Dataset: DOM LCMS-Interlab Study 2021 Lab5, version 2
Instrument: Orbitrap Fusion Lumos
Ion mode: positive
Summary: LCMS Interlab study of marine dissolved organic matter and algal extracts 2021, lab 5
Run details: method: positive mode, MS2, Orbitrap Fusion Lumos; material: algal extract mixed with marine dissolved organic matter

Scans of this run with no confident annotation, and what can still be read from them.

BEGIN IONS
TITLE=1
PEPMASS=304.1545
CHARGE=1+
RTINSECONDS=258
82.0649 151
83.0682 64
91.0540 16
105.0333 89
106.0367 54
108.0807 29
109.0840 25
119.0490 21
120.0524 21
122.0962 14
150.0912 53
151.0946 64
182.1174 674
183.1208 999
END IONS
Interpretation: [M+H]+ of C17H21NO4; best candidate, uncertain: Cocaine, COC(=O)C1C(OC(=O)c2ccccc2)CC2CCC1N2C. Much of the strong signal is not assigned to this ion.

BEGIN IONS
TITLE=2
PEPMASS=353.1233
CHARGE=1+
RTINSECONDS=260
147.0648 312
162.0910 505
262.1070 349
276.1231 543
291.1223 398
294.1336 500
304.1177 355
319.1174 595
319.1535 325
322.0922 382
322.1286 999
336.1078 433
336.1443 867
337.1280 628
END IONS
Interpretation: The ion is C17H21O8+. A better scan would help confirm this. Much of the strong signal is not assigned to this ion.

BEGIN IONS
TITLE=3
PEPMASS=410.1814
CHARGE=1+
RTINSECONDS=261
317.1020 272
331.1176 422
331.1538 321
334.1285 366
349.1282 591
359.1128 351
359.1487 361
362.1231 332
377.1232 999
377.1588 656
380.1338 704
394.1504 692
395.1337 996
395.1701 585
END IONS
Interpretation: Likely metal adduct ion.

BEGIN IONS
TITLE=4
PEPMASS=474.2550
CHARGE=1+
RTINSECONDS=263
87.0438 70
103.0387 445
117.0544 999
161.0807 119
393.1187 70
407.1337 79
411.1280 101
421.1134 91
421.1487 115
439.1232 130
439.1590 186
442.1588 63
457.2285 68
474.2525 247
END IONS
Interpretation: [M+NH4]+ of C19H36O12; best candidate, uncertain: COC(=O)COCCOCCOCCOCCOCCOCCOCCOCC(=O)O. Class: Carboxylic acids and derivatives.
Peak formulas, by exact mass: 87.0438: C4H7O2+ | 103.0387: C4H7O3+ | 117.0544: C5H9O3+ | 161.0807: C7H13O4+ | 457.2285: C19H37O12+ (NH3 lost) | 474.2525: C19H40NO12+ (precursor)
Candidates for C19H36O12 [M+NH4]+, with the chance of each: COC(=O)COCCOCCOCCOCCOCCOCCOCCOCC(=O)O (0.51) | something else (0.49)

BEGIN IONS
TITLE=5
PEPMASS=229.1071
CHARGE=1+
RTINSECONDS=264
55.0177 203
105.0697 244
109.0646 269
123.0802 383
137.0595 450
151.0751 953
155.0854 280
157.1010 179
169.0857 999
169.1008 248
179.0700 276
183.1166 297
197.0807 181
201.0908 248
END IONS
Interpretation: Likely formula C11H16O5 ([M+H]+, ion C11H17O5+).
Peak formulas, by exact mass: 55.0177: C3H3O+ | 105.0697: C8H9+ | 109.0646: C7H9O+ | 123.0802: C8H11O+ | 137.0595: C8H9O2+ (C3H8O3 lost) | 151.0751: C9H11O2+ (C2H6O3 lost) | 169.0857: C9H13O3+ (C2H4O2 lost) | 179.0700: C10H11O3+ (CH6O2 lost) | 197.0807: C10H13O4+ (CH4O lost)

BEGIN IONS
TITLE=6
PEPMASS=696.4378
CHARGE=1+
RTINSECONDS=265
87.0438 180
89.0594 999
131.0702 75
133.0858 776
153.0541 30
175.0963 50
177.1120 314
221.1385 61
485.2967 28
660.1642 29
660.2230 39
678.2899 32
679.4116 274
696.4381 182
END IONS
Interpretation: [M+NH4]+ of C30H62O16, probably HO-PEG15-OH, OCCOCCOCCOCCOCCOCCOCCOCCOCCOCCOCCOCCOCCOCCOCCO. Class: Organooxygen compounds.
Peak formulas, by exact mass: 87.0438: C4H7O2+ | 89.0594: C4H9O2+ from *CCOCCO | 131.0702: C6H11O3+ | 133.0858: C6H13O3+ from *CCOCCOCCO | 175.0963: C8H15O4+ | 177.1120: C8H17O4+ from *CCOCCOCCOCCO | 221.1385: C10H21O5+ from *CCOCCOCCOCCOCCO | 679.4116: C30H63O16+ (NH3 lost) | 696.4381: C30H66NO16+ (precursor)
Candidates for C30H62O16 [M+NH4]+, with the chance of each: HO-PEG15-OH, OCCOCCOCCOCCOCCOCCOCCOCCOCCOCCOCCOCCOCCOCCOCCO (0.87) | something else (0.13)

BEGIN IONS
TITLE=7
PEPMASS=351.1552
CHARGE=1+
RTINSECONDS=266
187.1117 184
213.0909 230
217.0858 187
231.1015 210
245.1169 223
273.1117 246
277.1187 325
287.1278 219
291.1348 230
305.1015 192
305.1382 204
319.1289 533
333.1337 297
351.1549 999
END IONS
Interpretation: Tentative composition C17H23N2O6+. The call may need more than this one scan.
Peak formulas, by exact mass: 187.1117: C13H15O+ | 213.0909: C14H13O2+ | 217.0858: C13H13O3+ | 231.1015: C14H15O3+ | 245.1169: C15H17O3+ | 273.1117: C16H17O4+ (CH6N2O2 lost) | 277.1187: C14H17N2O4+ (C3H6O2 lost) | 305.1015: C16H17O6+ (CH6N2 lost) | 319.1289: C16H19N2O5+ (CH4O lost) | 351.1549: C17H23N2O6+ (precursor)

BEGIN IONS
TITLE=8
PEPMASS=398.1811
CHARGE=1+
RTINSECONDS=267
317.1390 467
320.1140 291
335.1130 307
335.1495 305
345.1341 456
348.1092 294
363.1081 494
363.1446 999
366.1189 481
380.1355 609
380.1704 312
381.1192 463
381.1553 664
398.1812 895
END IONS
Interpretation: The ion is C19H28NO8+.

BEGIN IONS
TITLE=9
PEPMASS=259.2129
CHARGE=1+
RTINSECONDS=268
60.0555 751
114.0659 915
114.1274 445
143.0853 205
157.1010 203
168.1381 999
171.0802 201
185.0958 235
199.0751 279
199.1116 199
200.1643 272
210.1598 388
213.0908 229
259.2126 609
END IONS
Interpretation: Likely formula C12H26N4O2 ([M+H]+, ion C12H27N4O2+). Class: Carboxylic acids and derivatives.
Peak formulas, by exact mass: 114.0659: C4H8N3O+ | 114.1274: C7H16N+ | 168.1381: C10H18NO+ (C2H9N3O lost) | 200.1643: C11H22NO2+ (CH5N3 lost) | 210.1598: C11H20N3O+ (CH7NO lost) | 259.2126: C12H27N4O2+ (precursor)

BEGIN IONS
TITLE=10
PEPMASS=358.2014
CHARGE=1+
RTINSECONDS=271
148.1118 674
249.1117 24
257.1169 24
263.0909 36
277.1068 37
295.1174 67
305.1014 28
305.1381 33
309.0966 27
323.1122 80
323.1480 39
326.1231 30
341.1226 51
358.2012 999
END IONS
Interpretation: By mass alone: 148.1118 C10H14N+. Tentative formulas, best first: C21H28NO4+, score 0.20.

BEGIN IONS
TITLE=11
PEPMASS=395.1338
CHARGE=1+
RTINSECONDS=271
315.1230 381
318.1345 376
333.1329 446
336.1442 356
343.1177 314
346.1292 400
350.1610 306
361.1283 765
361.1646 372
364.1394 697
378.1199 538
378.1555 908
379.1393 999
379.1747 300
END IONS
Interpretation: The ion is C19H23O9+. A better scan would help confirm this. Much of the strong signal is not assigned to this ion.

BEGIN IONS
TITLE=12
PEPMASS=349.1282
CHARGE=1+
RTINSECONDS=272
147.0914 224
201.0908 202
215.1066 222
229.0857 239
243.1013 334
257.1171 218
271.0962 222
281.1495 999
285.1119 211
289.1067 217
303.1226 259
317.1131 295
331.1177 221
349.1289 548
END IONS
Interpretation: Likely formula C18H20O7 ([M+H]+, ion C18H21O7+).
Peak formulas, by exact mass: 201.0908: C13H13O2+ | 215.1066: C14H15O2+ | 229.0857: C14H13O3+ | 243.1013: C15H15O3+ | 257.1171: C16H17O3+ (C2H4O4 lost) | 271.0962: C16H15O4+ (C2H6O3 lost) | 285.1119: C17H17O4+ (CH2O2 + H2O lost) | 289.1067: C16H17O5+ (C2H4O2 lost) | 303.1226: C17H19O5+ (CH2O2 lost) | 331.1177: C18H19O6+ (H2O lost) | 349.1289: C18H21O7+ (precursor)

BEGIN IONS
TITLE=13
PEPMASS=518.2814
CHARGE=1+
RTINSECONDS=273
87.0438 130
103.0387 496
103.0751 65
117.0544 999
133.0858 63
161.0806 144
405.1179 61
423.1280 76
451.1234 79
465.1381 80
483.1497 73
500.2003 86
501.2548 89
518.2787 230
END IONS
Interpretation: Tentatively COC(=O)COCCOCCOCCOCCOCCOCCOCCOCCOCC(=O)O or a related isomer (C21H40O13, [M+NH4]+). Class: Carboxylic acids and derivatives.
Peak formulas, by exact mass: 87.0438: C4H7O2+ | 103.0387: C4H7O3+ | 103.0751: C5H11O2+ | 117.0544: C5H9O3+ | 133.0858: C6H13O3+ | 161.0806: C7H13O4+ | 501.2548: C21H41O13+ (NH3 lost) | 518.2787: C21H44NO13+ (precursor)
Candidates for C21H40O13 [M+NH4]+, with the chance of each: COC(=O)COCCOCCOCCOCCOCCOCCOCCOCCOCC(=O)O (0.35) | something else (0.65)

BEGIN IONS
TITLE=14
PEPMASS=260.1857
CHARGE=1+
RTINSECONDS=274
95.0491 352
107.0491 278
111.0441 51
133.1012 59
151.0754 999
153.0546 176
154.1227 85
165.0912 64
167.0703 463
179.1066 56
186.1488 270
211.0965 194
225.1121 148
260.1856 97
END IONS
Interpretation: Tentative composition C13H26NO4+. Much of the strong signal is not assigned to this ion.

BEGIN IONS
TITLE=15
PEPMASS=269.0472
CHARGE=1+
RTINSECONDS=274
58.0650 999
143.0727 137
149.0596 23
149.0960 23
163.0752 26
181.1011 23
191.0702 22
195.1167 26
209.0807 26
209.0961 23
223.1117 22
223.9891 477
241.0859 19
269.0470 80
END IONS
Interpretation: Mass differences fit C2H7N to 223.9891. By mass alone: 58.0650 C3H8N+. Tentative formulas, best first: C15H10ClN2O+, score 0.24.
